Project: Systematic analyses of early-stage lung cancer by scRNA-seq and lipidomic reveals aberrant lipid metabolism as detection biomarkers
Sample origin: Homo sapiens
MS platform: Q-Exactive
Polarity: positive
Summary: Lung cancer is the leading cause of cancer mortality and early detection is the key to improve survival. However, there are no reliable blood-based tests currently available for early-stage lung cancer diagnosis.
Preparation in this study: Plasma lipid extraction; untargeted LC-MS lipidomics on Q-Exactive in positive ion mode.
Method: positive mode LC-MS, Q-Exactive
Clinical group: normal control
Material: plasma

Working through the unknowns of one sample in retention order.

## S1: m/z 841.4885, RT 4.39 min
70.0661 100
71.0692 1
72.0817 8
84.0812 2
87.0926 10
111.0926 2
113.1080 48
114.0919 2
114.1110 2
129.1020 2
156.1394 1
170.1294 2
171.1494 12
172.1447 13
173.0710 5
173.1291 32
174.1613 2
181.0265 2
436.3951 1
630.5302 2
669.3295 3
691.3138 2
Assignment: Fragments with one fitting formula: 172.1447 C8H18N3O+, 113.1080 C6H13N2+, 87.0926 C4H11N2+, 72.0817 C4H10N+, 70.0661 C4H8N+. Possible markers: 70.0661 (proline immonium). No formula scored well. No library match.

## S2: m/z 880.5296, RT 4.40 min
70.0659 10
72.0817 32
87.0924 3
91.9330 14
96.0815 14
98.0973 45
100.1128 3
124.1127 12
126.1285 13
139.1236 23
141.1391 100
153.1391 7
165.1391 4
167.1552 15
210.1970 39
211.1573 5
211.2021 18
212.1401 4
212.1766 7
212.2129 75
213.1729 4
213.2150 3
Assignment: Fragments with one fitting formula: 167.1552 C10H19N2+, 141.1391 C8H17N2+, 139.1236 C8H15N2+, 126.1285 C8H16N+, 124.1127 C8H14N+, 98.0973 C6H12N+, 96.0815 C6H10N+, 72.0817 C4H10N+, 70.0659 C4H8N+. No formula scored well. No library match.

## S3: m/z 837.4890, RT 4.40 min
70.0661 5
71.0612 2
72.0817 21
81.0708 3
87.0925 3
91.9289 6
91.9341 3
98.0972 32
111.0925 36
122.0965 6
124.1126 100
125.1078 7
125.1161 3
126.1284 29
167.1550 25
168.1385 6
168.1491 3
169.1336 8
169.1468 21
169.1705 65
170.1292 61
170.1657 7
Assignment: Fragments with one fitting formula: 169.1705 C10H21N2+, 126.1284 C8H16N+, 124.1126 C8H14N+, 111.0925 C6H11N2+, 98.0972 C6H12N+, 72.0817 C4H10N+, 70.0661 C4H8N+. No formula scored well. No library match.

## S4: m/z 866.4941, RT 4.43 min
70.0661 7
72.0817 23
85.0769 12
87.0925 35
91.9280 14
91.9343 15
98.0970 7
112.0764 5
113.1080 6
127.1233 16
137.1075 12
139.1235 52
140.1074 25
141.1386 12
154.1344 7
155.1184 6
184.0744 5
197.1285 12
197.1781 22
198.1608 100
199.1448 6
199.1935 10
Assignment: Fragments with one fitting formula: 141.1386 C8H17N2+, 127.1233 C7H15N2+, 113.1080 C6H13N2+, 98.0970 C6H12N+, 87.0925 C4H11N2+, 85.0769 C4H9N2+, 72.0817 C4H10N+, 70.0661 C4H8N+. No formula scored well. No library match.

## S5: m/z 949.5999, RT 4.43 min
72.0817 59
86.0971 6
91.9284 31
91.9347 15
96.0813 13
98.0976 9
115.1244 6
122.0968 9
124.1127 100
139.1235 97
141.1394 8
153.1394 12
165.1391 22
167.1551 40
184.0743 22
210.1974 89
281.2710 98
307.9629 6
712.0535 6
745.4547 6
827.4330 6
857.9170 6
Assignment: Fragments with one fitting formula: 153.1394 C9H17N2+, 141.1394 C8H17N2+, 124.1127 C8H14N+, 115.1244 C6H15N2+, 98.0976 C6H12N+, 96.0813 C6H10N+, 86.0971 C5H12N+, 72.0817 C4H10N+. No formula scored well. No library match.

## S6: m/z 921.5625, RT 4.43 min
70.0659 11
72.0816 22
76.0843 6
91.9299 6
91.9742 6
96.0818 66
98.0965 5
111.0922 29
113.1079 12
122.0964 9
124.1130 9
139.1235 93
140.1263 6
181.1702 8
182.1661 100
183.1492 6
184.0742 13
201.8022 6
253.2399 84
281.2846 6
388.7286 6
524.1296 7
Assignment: Fragments with one fitting formula: 124.1130 C8H14N+, 113.1079 C6H13N2+, 111.0922 C6H11N2+, 98.0965 C6H12N+, 96.0818 C6H10N+, 72.0816 C4H10N+, 70.0659 C4H8N+. No formula scored well. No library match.

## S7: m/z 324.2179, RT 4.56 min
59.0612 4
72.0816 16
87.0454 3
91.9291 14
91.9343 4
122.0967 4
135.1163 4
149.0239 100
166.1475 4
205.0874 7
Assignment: Likely formula C18H26O4 ([M+NH4]+, ion C18H30NO4+). Confidence 0.76.
Candidates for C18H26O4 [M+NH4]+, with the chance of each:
- 6% 1-O-butyl 2-O-hexyl benzene-1,2-dicarboxylate, CCCCCCOC(=O)c1ccccc1C(=O)OCCCC
- 4% CCCCOC(=O)c1ccccc1C(=O)OCC(CC)CC
- 90% other
Peak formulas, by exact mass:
- 149.0239 = C8H5O3+ loss of C10H25NO

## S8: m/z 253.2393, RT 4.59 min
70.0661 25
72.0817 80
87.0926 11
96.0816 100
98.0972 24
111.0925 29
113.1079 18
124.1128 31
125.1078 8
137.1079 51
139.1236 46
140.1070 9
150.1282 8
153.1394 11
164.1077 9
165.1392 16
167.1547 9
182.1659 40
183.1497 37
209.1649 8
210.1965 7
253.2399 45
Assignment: Fragments with one fitting formula: 153.1394 C9H17N2+, 139.1236 C8H15N2+, 124.1128 C8H14N+, 113.1079 C6H13N2+, 111.0925 C6H11N2+, 98.0972 C6H12N+, 96.0816 C6H10N+, 87.0926 C4H11N2+, 72.0817 C4H10N+, 70.0661 C4H8N+. Possible markers: 70.0661 (proline immonium). Tentative formulas, best first: C14H29N4+ 0.24. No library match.

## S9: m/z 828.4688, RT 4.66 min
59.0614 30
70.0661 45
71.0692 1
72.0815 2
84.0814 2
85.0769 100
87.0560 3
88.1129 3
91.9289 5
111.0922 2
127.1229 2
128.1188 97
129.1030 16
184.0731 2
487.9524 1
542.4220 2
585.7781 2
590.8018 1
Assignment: Fragments with one fitting formula: 85.0769 C4H9N2+, 70.0661 C4H8N+, 59.0614 C2H7N2+. Possible markers: 70.0661 (proline immonium). No formula scored well. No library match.

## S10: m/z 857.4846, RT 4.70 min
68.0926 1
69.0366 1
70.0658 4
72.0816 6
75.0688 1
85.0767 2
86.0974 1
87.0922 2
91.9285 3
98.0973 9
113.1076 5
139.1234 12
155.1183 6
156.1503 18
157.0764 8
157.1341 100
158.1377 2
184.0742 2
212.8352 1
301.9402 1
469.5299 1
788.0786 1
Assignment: Fragments with one fitting formula: 113.1076 C6H13N2+, 98.0973 C6H12N+, 72.0816 C4H10N+. No formula scored well. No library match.

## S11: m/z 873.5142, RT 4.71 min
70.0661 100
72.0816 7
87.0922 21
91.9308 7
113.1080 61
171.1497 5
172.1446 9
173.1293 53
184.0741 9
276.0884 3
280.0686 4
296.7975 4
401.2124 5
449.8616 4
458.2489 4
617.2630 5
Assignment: Fragments with one fitting formula: 172.1446 C8H18N3O+, 113.1080 C6H13N2+, 87.0922 C4H11N2+, 72.0816 C4H10N+, 70.0661 C4H8N+. Possible markers: 70.0661 (proline immonium). No formula scored well. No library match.

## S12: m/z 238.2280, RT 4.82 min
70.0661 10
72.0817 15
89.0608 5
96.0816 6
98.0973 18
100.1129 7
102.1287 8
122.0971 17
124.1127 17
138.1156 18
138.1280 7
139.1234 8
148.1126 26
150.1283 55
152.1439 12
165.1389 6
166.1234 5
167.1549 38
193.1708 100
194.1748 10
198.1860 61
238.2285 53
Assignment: Best ion formula, uncertain: C14H28N3+. The call may need more than this one scan. Confidence 0.57.
Peak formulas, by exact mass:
- 238.2285 = C14H28N3+ (precursor)
- 193.1708 = C12H21N2+ loss of C2H7N
- 167.1549 = C10H19N2+ loss of C4H9N
- 165.1389 = C10H17N2+ loss of C4H11N
- 152.1439 = C10H18N+ loss of C4H10N2
- 150.1283 = C10H16N+ loss of C4H12N2
- 139.1234 = C8H15N2+ loss of C6H13N
- 138.1280 = C9H16N+ loss of C5H12N2
- 124.1127 = C8H14N+ loss of C6H14N2
- 122.0971 = C8H12N+ loss of C6H16N2
- 102.1287 = C6H16N+ loss of C8H12N2
- 100.1129 = C6H14N+ loss of C8H14N2
- 98.0973 = C6H12N+ loss of C8H16N2
- 96.0816 = C6H10N+ loss of C8H18N2
- 72.0817 = C4H10N+ loss of C10H18N2
- 70.0661 = C4H8N+ loss of C10H20N2

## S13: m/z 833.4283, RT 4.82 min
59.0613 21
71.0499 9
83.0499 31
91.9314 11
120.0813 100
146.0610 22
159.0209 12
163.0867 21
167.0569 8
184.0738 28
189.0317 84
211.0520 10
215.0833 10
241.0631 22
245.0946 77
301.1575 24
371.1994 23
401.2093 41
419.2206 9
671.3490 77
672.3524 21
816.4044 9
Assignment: Fragments with one fitting formula: 120.0813 C8H10N+, 59.0613 C2H7N2+. Possible markers: 120.0813 (phenylalanine immonium). No formula scored well. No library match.

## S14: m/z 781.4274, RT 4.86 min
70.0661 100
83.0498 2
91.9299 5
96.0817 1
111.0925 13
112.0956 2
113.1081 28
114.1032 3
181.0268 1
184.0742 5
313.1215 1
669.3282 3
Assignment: Fragments with one fitting formula: 113.1081 C6H13N2+, 111.0925 C6H11N2+, 70.0661 C4H8N+. Possible markers: 70.0661 (proline immonium). No formula scored well. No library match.

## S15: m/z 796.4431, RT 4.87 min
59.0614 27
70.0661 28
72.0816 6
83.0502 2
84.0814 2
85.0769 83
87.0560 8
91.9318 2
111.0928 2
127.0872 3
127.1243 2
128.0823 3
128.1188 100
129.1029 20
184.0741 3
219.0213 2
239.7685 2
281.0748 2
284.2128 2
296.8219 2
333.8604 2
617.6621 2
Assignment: Fragments with one fitting formula: 87.0560 C3H7N2O+, 85.0769 C4H9N2+, 72.0816 C4H10N+, 70.0661 C4H8N+, 59.0614 C2H7N2+. Possible markers: 70.0661 (proline immonium). No formula scored well. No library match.

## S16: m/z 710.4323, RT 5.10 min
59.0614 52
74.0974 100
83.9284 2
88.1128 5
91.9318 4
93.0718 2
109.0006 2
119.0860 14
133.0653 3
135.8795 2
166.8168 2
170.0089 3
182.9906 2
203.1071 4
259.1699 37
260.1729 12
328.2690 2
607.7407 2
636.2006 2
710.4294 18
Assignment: Fragments with one fitting formula: 119.0860 C9H11+, 74.0974 C4H12N+, 59.0614 C2H7N2+. No formula scored well. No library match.

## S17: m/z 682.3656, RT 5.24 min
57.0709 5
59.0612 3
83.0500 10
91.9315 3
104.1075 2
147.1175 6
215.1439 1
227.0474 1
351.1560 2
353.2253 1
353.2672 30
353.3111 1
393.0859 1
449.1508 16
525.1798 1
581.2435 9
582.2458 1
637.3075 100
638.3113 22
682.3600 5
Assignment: Mass differences fit C2H7N to 637.3075. Fragments with one fitting formula: 147.1175 C11H15+, 57.0709 C4H9+. No formula scored well. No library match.

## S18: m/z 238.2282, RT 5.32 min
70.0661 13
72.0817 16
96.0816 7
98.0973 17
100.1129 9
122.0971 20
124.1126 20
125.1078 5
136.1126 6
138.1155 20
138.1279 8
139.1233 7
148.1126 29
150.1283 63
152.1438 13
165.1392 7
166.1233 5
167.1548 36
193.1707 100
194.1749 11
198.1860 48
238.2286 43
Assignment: Best ion formula, uncertain: C14H28N3+. The call may need more than this one scan. Confidence 0.54.
Peak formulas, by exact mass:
- 238.2286 = C14H28N3+ (precursor)
- 193.1707 = C12H21N2+ loss of C2H7N
- 167.1548 = C10H19N2+ loss of C4H9N
- 165.1392 = C10H17N2+ loss of C4H11N
- 152.1438 = C10H18N+ loss of C4H10N2
- 150.1283 = C10H16N+ loss of C4H12N2
- 139.1233 = C8H15N2+ loss of C6H13N
- 138.1279 = C9H16N+ loss of C5H12N2
- 136.1126 = C9H14N+ loss of C5H14N2
- 125.1078 = C7H13N2+ loss of C7H15N
- 124.1126 = C8H14N+ loss of C6H14N2
- 122.0971 = C8H12N+ loss of C6H16N2
- 100.1129 = C6H14N+ loss of C8H14N2
- 98.0973 = C6H12N+ loss of C8H16N2
- 96.0816 = C6H10N+ loss of C8H18N2
- 72.0817 = C4H10N+ loss of C10H18N2
- 70.0661 = C4H8N+ loss of C10H20N2

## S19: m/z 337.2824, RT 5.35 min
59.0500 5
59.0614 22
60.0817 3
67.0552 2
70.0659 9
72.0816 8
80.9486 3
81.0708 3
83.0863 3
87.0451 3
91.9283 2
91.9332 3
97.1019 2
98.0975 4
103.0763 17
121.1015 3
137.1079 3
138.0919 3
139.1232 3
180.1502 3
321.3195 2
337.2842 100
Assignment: Fragments with one fitting formula: 137.1079 C8H13N2+, 98.0975 C6H12N+, 97.1019 C7H13+, 87.0451 C4H7O2+, 83.0863 C6H11+, 81.0708 C6H9+, 72.0816 C4H10N+, 70.0659 C4H8N+, 67.0552 C5H7+, 60.0817 C3H10N+, 59.0614 C2H7N2+, 59.0500 C3H7O+. Possible markers: 70.0659 (proline immonium). No formula scored well. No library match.

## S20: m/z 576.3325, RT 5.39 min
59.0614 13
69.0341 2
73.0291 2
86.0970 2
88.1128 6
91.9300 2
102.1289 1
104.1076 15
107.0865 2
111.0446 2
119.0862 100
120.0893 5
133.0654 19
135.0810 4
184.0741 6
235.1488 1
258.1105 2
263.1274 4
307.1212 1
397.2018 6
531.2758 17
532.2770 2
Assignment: Mass differences fit C2H7N to 531.2758. Fragments with one fitting formula: 119.0862 C9H11+, 104.1076 C5H14NO+, 88.1128 C5H14N+, 59.0614 C2H7N2+. Possible markers: 104.1076 (choline). No formula scored well. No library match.

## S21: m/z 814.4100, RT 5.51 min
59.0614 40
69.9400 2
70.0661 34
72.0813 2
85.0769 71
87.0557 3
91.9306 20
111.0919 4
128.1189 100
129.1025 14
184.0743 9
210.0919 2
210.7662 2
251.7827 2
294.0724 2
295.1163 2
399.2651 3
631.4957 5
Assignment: Fragments with one fitting formula: 85.0769 C4H9N2+, 70.0661 C4H8N+, 59.0614 C2H7N2+. Possible markers: 70.0661 (proline immonium). No formula scored well. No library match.

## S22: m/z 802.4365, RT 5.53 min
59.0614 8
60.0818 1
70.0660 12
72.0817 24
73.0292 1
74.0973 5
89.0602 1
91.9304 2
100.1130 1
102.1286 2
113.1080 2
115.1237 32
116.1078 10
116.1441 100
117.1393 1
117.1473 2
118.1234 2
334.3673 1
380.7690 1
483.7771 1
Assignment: Fragments with one fitting formula: 116.1441 C7H18N+, 115.1237 C6H15N2+, 74.0973 C4H12N+, 72.0817 C4H10N+, 70.0660 C4H8N+, 59.0614 C2H7N2+. No formula scored well. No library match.
